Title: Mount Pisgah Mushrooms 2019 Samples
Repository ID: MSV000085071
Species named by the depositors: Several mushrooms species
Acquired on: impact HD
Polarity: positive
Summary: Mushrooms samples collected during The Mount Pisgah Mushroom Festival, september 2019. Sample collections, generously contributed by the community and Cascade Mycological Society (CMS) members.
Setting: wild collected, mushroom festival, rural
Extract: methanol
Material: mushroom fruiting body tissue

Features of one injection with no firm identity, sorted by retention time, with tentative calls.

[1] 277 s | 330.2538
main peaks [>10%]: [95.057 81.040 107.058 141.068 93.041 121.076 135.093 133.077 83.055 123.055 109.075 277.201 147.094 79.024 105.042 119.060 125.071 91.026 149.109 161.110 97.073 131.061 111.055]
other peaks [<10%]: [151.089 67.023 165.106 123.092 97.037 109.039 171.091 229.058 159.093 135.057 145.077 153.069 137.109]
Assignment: Low-mass fragments fit 171.091 C11H11N2+, 123.092 C7H11N2+, 123.055 C6H7N2O+, 121.076 C7H9N2+, 119.060 C7H7N2+, 111.055 C5H7N2O+, 109.039 C5H5N2O+.

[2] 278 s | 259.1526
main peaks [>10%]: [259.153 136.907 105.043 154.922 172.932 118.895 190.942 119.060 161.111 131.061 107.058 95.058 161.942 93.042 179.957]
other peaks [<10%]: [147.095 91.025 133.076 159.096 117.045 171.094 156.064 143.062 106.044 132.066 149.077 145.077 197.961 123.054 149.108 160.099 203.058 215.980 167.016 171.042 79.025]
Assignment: Low-mass fragments fit 133.076 C8H9N2+, 119.060 C7H7N2+.

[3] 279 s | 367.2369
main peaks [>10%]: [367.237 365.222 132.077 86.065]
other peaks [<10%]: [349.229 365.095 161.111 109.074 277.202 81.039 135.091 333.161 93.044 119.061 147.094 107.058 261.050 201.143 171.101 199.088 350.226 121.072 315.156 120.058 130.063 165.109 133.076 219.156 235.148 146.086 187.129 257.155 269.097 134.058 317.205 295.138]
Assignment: Ion formula probably C23H31N2O2+. This scan alone may not settle the call.

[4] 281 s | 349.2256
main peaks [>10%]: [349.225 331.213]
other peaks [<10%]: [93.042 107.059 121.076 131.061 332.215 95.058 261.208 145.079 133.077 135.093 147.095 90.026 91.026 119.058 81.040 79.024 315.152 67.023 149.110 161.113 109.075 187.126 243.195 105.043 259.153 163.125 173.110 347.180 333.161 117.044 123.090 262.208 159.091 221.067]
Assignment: Mass differences fit H2O to 331.213. Low-mass fragments fit 159.091 C10H11N2+, 121.076 C7H9N2+, 117.044 C7H5N2+.

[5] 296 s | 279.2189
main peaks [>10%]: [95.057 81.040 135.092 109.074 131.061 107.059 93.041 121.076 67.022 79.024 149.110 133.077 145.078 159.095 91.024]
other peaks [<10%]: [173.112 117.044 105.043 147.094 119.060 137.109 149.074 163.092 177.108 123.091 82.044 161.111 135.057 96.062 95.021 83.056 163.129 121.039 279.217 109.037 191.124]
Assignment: Low-mass fragments fit 123.091 C7H11N2+, 121.076 C7H9N2+, 119.060 C7H7N2+.

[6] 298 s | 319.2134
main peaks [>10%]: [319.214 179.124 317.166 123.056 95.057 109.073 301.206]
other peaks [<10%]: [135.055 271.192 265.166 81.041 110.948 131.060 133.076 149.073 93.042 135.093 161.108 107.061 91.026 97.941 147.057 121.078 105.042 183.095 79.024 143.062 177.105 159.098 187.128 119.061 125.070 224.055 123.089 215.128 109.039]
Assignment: Low-mass fragments fit 161.108 C10H13N2+, 133.076 C8H9N2+, 131.060 C8H7N2+, 123.056 C6H7N2O+, 109.039 C5H5N2O+.

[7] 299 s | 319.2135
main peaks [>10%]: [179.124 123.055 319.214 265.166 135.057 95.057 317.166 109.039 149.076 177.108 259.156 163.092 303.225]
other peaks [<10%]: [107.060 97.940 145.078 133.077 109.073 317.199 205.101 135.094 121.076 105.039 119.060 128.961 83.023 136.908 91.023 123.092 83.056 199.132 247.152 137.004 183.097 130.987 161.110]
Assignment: Low-mass fragments fit 123.092 C7H11N2+, 121.076 C7H9N2+, 119.060 C7H7N2+, 107.060 C6H7N2+.

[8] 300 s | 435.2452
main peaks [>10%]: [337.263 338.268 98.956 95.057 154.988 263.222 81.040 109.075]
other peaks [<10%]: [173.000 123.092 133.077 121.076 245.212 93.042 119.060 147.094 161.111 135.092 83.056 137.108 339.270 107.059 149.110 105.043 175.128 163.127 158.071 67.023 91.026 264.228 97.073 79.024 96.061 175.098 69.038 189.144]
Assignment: Low-mass fragments fit 123.092 C7H11N2+, 121.076 C7H9N2+, 119.060 C7H7N2+.

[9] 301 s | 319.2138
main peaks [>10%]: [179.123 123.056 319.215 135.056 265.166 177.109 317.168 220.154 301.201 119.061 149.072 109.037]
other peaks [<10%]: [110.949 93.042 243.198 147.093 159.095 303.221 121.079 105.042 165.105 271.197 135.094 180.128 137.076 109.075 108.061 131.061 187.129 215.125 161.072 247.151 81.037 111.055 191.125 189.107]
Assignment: Low-mass fragments fit 123.056 C6H7N2O+, 119.061 C7H7N2+.

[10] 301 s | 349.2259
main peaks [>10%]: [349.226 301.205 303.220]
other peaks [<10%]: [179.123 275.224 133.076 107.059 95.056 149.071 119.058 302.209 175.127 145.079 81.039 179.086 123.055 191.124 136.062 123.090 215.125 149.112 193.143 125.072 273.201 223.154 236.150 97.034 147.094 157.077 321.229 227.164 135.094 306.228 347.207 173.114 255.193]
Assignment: Mass differences fit CO to 321.229, CH2O2 to 303.220, C2H2O3 to 275.224. Low-mass fragments fit 133.076 C8H9N2+, 123.055 C6H7N2O+.

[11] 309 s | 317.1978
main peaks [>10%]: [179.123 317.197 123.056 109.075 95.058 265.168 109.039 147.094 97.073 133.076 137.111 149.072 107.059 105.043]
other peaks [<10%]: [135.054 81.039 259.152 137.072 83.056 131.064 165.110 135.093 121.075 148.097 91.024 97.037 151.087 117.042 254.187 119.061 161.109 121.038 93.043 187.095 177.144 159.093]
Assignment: Low-mass fragments fit 151.087 C8H11N2O+, 133.076 C8H9N2+, 119.061 C7H7N2+.

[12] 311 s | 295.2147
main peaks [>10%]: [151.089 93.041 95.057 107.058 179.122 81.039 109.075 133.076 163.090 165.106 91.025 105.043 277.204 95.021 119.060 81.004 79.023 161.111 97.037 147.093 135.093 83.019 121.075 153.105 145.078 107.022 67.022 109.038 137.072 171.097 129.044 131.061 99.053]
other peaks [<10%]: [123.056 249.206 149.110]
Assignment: Mass differences fit H2O to 277.204. Low-mass fragments fit 133.076 C8H9N2+, 121.075 C7H9N2+, 119.060 C7H7N2+.

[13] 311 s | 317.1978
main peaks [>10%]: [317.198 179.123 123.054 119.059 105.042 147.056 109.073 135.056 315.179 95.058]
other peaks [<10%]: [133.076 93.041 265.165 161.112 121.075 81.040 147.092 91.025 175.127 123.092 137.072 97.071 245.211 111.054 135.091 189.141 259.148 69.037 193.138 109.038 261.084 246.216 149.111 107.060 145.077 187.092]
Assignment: Low-mass fragments fit 135.091 C8H11N2+, 133.076 C8H9N2+, 123.092 C7H11N2+, 121.075 C7H9N2+, 107.060 C6H7N2+.

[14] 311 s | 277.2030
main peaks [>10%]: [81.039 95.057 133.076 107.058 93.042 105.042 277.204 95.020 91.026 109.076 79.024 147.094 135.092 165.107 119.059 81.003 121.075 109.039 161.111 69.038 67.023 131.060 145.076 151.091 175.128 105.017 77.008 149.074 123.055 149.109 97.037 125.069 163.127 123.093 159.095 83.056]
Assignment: Low-mass fragments fit 145.076 C9H9N2+, 133.076 C8H9N2+, 131.060 C8H7N2+, 123.055 C6H7N2O+, 109.076 C6H9N2+, 109.039 C5H5N2O+.

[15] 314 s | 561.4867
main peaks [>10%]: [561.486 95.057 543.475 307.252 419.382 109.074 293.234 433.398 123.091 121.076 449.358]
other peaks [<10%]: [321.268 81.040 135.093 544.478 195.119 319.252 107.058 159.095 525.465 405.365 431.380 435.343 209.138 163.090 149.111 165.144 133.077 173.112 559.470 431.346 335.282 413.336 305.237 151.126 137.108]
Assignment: Mass differences fit H2O to 543.475, 2 H2O to 525.465. Low-mass fragments fit 137.108 C8H13N2+, 123.091 C7H11N2+, 121.076 C7H9N2+.

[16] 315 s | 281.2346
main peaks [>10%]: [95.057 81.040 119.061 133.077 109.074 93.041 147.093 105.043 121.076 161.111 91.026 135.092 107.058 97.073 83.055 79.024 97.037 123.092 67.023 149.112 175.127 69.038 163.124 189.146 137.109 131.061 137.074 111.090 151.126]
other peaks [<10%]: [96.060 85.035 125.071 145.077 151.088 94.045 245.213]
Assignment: Low-mass fragments fit 135.092 C8H11N2+, 123.092 C7H11N2+, 121.076 C7H9N2+.
